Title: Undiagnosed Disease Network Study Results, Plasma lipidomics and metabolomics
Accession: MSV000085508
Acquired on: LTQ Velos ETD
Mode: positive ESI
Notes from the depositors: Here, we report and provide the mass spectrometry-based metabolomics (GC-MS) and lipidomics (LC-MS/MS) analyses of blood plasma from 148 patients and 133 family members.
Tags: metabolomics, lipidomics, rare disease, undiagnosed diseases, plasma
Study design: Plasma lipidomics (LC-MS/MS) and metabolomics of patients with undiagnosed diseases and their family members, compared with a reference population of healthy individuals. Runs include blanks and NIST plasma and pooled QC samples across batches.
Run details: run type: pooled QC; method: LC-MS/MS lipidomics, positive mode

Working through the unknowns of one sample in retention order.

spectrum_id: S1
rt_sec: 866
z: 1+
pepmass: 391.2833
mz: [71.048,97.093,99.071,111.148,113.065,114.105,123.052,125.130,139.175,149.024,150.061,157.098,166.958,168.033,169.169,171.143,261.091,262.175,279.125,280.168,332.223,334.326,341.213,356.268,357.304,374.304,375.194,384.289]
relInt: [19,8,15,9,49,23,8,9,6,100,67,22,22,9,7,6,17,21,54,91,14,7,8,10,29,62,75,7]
Ion formula probably C24H39O4+.

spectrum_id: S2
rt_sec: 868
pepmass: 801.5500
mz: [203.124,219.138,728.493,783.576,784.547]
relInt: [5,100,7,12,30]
Tentatively Irganox 3114, CC(C)(C)c1cc(Cn2c(=O)n(Cc3cc(C(C)(C)C)c(O)c(C(C)(C)C)c3)c(=O)n(Cc3cc(C(C)(C)C)c(O)c(C(C)(C)C)c3)c2=O)cc(C(C)(C)C)c1O or a related isomer (C48H69N3O6, [M+NH4]+). This scan alone may not settle the call.
Chance of each structure for C48H69N3O6 [M+NH4]+: Irganox 3114, CC(C)(C)c1cc(Cn2c(=O)n(Cc3cc(C(C)(C)C)c(O)c(C(C)(C)C)c3)c(=O)n(Cc3cc(C(C)(C)C)c(O)c(C(C)(C)C)c3)c2=O)cc(C(C)(C)C)c1O, p=0.31; other, p=0.69
Fragment ions: m/z 784.547 C48H72N4O5+•; m/z 219.138 C14H19O2+

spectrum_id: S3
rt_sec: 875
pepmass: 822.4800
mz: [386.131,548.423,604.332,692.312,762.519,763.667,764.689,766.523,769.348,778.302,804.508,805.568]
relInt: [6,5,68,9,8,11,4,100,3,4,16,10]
Ion formula probably C48H69KN3O6+. Another ion of the same compound would help confirm this.

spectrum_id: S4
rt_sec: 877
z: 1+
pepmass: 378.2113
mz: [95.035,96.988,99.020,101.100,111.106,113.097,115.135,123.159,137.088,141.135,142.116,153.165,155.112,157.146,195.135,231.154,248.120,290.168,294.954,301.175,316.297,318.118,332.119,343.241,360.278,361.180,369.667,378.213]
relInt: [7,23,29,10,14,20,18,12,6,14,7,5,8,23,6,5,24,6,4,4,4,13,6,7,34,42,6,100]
Small ions: 95.035 C3H3N4+.

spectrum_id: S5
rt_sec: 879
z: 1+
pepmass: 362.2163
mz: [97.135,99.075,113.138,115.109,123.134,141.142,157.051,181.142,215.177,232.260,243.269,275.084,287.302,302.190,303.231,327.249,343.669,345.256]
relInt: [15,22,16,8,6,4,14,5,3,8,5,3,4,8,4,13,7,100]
The ion is C17H32NO7+. This scan alone may not settle the call.

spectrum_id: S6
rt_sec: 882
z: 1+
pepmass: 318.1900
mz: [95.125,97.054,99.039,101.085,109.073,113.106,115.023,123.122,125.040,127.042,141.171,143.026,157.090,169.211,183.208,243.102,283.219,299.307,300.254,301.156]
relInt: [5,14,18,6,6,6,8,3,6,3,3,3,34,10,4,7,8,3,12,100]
The ion is C15H28NO6+. This scan alone may not settle the call. Some main peaks are unassigned, so the spectrum may be mixed.

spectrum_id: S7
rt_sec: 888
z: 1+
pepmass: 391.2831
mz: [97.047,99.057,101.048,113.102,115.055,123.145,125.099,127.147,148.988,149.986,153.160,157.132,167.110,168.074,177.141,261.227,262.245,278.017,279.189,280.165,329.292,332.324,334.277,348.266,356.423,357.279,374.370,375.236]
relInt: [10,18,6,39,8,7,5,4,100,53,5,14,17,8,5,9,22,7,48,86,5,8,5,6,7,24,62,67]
Ion formula probably C24H39O4+. Some main peaks are unassigned, so the spectrum may be mixed.

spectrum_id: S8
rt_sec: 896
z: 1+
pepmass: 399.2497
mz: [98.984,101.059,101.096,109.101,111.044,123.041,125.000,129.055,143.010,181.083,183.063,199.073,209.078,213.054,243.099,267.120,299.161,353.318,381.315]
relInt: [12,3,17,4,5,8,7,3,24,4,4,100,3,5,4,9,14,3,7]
Likely Tri(butoxyethyl)phosphate, CCCCOCCOP(=O)(OCCOCCCC)OCCOCCCC (C18H39O7P, [M+H]+).
Chance of each structure for C18H39O7P [M+H]+: Tri(butoxyethyl)phosphate, CCCCOCCOP(=O)(OCCOCCCC)OCCOCCCC, p=0.89; other, p=0.11
Fragment ions: m/z 299.161 C12H28O6P+ (*OP(=O)(OCCOCCCC)OCCOCCCC); m/z 243.099 C8H20O6P+ (loss of C10H20O); m/z 199.073 C6H16O5P+; m/z 143.010 C2H8O5P+; m/z 125.000 C2H6O4P+; m/z 111.044 C6H7O2+; m/z 109.101 C8H13+; m/z 101.096 C6H13O+ (*CCOCCCC); m/z 98.984 H4O4P+

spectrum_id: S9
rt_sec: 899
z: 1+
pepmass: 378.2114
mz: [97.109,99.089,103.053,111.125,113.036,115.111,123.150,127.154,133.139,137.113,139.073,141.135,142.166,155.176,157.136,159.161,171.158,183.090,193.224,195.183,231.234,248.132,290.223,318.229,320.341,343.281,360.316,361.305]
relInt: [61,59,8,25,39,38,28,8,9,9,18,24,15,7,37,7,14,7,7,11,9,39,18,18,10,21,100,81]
Small ions: 159.161 C7H19N4+, 103.053 C8H7+.

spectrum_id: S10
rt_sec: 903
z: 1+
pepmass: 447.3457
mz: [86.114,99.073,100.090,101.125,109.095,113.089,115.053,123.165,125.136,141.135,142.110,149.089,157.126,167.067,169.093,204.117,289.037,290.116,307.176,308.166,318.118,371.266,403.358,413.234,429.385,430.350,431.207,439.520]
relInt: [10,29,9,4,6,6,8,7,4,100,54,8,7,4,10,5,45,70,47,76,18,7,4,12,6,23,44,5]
Ion formula probably C28H47O4+. Some main peaks are unassigned, so the spectrum may be mixed.

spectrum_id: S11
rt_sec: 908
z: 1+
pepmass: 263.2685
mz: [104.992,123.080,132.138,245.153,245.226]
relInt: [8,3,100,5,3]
Ion formula probably C14H35N2O2+.
Fragment ions: m/z 132.138 C7H18NO+ (loss of C7H17NO)

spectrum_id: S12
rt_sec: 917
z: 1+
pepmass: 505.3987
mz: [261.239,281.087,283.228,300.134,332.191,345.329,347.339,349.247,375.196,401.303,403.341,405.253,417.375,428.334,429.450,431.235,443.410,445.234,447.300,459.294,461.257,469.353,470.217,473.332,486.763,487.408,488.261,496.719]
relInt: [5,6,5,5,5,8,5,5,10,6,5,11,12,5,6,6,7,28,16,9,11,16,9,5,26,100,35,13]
Ion formula probably C30H53N2O4+. This scan alone may not settle the call.

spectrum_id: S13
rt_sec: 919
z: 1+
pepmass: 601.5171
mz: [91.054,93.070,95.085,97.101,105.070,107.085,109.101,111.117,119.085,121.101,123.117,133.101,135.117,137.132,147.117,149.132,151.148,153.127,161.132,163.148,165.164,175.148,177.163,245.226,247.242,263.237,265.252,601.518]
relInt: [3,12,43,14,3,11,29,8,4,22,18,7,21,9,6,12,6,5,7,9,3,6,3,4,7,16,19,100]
C39H69O4+; most likely C39H70O5 as [M+H-H2O]+. No structure assigned.
Fragment ions: m/z 601.518 C39H69O4+ precursor; m/z 265.252 C18H33O+; m/z 263.237 C18H31O+; m/z 247.242 C18H31+; m/z 245.226 C18H29+; m/z 177.163 C13H21+; m/z 175.148 C13H19+; m/z 165.164 C12H21+; m/z 163.148 C12H19+; m/z 161.132 C12H17+; m/z 153.127 C10H17O+; m/z 151.148 C11H19+; m/z 149.132 C11H17+; m/z 147.117 C11H15+; m/z 137.132 C10H17+; m/z 135.117 C10H15+; m/z 133.101 C10H13+; m/z 123.117 C9H15+; m/z 121.101 C9H13+; m/z 119.085 C9H11+; m/z 111.117 C8H15+; m/z 109.101 C8H13+; m/z 107.085 C8H11+; m/z 105.070 C8H9+; m/z 97.101 C7H13+; m/z 95.085 C7H11+; m/z 93.070 C7H9+; m/z 91.054 C7H7+

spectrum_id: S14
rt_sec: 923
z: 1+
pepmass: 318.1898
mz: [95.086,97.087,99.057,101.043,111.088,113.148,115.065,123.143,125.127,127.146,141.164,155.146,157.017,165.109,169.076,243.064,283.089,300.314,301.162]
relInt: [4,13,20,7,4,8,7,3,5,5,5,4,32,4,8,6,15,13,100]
The ion is C15H28NO6+. This scan alone may not settle the call.

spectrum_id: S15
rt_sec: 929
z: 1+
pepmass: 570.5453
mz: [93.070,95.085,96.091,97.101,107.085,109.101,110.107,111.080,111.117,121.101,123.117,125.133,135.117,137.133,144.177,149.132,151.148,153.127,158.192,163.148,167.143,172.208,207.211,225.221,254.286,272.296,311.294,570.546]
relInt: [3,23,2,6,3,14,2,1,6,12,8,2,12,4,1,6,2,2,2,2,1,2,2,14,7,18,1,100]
Small ions: 163.148 C12H19+, 153.127 C10H17O+, 151.148 C11H19+, 149.132 C11H17+, 137.133 C10H17+, 135.117 C10H15+, 125.133 C9H17+, 123.117 C9H15+, 121.101 C9H13+, 111.117 C8H15+, 109.101 C8H13+, 107.085 C8H11+, 97.101 C7H13+, 95.085 C7H11+, 93.070 C7H9+.

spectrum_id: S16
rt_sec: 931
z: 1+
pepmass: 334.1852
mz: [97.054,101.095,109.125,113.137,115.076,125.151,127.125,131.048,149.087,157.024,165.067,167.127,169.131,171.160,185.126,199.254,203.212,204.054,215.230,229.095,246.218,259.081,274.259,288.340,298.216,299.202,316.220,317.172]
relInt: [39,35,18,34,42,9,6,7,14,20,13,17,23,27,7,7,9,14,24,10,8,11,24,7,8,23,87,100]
Ion formula probably C15H28NO7+. This scan alone may not settle the call.

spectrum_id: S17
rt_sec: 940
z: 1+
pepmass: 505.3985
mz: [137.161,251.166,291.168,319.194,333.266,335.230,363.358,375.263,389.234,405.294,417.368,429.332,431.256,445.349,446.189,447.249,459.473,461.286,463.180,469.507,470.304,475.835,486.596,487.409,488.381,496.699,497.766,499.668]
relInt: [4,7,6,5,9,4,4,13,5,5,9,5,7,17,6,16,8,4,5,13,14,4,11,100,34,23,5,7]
Ion formula probably C30H53N2O4+. This scan alone may not settle the call.

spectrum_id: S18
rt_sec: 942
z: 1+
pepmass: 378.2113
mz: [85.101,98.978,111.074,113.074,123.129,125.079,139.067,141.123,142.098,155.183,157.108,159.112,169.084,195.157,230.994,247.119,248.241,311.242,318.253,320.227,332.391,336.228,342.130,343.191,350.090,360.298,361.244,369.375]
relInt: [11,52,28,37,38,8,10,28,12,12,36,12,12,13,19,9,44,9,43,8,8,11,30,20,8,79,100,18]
Small ions: 159.112 C7H15N2O2+, 157.108 C6H13N4O+, 85.101 C6H13+.

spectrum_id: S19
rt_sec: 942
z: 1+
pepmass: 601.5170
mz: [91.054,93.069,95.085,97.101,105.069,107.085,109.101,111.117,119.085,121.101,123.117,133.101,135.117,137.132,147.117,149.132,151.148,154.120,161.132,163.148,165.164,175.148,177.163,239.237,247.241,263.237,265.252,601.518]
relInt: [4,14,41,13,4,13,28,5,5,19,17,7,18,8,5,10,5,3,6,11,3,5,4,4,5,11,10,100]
C39H69O4+; most likely C39H70O5 as [M+H-H2O]+. No structure assigned.
Fragment ions: m/z 601.518 C39H69O4+ precursor; m/z 265.252 C18H33O+; m/z 263.237 C18H31O+; m/z 247.241 C18H31+; m/z 239.237 C16H31O+; m/z 177.163 C13H21+; m/z 175.148 C13H19+; m/z 165.164 C12H21+; m/z 163.148 C12H19+; m/z 161.132 C12H17+; m/z 151.148 C11H19+; m/z 149.132 C11H17+; m/z 147.117 C11H15+; m/z 137.132 C10H17+; m/z 135.117 C10H15+; m/z 133.101 C10H13+; m/z 123.117 C9H15+; m/z 121.101 C9H13+; m/z 119.085 C9H11+; m/z 111.117 C8H15+; m/z 109.101 C8H13+; m/z 107.085 C8H11+; m/z 105.069 C8H9+; m/z 97.101 C7H13+; m/z 95.085 C7H11+; m/z 93.069 C7H9+; m/z 91.054 C7H7+
